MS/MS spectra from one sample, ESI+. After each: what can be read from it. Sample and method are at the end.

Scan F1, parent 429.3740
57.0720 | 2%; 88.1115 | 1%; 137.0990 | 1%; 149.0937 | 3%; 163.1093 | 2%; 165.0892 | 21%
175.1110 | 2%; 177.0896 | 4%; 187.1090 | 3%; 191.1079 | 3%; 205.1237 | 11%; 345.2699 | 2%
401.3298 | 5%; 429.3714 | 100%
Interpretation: Tentative composition C29H49O2+. This spectrum alone may not be enough to confirm it. Observed at 668 s.

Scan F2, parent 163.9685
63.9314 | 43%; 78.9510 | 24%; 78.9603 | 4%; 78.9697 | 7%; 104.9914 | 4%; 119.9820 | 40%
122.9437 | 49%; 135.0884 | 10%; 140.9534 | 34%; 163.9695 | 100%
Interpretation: Reads as inorganic or metal-containing ion. Observed at 702 s.

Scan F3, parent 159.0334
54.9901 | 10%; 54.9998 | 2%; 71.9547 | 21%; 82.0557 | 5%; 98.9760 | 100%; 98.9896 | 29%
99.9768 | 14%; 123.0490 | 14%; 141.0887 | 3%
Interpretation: Reads as inorganic or metal-containing ion. Observed at 691 s.

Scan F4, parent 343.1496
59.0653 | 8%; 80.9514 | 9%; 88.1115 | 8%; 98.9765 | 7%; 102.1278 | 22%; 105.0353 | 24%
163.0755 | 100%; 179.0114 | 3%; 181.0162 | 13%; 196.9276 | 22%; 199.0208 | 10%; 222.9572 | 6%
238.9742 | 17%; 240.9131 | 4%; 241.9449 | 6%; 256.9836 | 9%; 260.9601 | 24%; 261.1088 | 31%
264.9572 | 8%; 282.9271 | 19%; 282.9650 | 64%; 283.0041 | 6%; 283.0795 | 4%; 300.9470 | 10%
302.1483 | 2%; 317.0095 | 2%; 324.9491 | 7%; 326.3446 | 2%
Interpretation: By mass alone: 102.1278 C6H16N+, 88.1115 C5H14N+. Observed at 896 s.

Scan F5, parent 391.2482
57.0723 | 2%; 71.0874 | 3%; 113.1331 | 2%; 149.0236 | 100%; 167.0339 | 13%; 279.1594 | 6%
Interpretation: Formula candidates: C23H35O5+ (83% of fragment height). Top candidate: [M+H]+ of C23H34O5. Observed at 909 s.

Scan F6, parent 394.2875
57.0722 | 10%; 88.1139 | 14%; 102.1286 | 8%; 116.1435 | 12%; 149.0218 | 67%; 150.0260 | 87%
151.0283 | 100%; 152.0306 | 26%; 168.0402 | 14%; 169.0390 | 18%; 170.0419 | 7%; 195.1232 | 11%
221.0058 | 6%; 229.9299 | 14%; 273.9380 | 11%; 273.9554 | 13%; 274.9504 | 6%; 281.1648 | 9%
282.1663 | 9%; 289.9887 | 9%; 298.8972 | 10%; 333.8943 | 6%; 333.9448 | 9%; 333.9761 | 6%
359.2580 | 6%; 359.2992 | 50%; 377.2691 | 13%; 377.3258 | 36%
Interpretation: By mass alone: 116.1435 C7H18N+, 102.1286 C6H16N+. Observed at 855 s.

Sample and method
Study design: Human vitreous was collected during surgery from patients with different eye diseases and profiled for amino acids and lipids. The design compares diagnosis groups: epiretinal membrane, proliferative diabetic retinopathy and retinal detachment. No treatments were applied.
Sample: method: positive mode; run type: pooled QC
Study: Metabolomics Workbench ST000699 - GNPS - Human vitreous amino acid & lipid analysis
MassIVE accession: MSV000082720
